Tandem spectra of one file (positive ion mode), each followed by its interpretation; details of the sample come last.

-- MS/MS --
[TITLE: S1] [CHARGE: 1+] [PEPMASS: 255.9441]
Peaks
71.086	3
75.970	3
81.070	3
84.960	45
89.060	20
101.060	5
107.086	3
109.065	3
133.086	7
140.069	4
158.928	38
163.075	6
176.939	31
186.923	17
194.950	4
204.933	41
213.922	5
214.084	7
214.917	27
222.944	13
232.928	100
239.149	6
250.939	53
Likely inorganic or metal-containing ion. Observed at 2.2 min.

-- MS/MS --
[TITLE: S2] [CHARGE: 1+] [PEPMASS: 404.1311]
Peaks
54.084	6
58.930	6
84.017	7
133.087	7 C6H13O3+
232.930	11
358.091	28 C16H17NNaO7+ loss of C2H6O
372.105	16 C17H19NNaO7+ loss of CH4O
404.133	100 C18H23NNaO8+ (precursor)
Likely formula C18H23NO8 ([M+Na]+, ion C18H23NNaO8+). Another ion of the same compound would help confirm this. Observed at 2.3 min.

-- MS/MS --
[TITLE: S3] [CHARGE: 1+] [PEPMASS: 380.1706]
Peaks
175.099	2
191.094	10
206.118	100 C12H16NO2+
207.121	13
320.149	4 C17H22NO5+ loss of C2H4O2
333.116	3
351.128	3
380.171	3 C19H26NO7+ (precursor)
Likely formula C19H25NO7 ([M+H]+, ion C19H26NO7+). Observed at 2.3 min.

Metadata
Organism: Homo sapiens
MS platform: Q Exactive
Sample: extract: ethanol-water (9:1); method: C18 reverse phase, positive ESI, Q Exactive
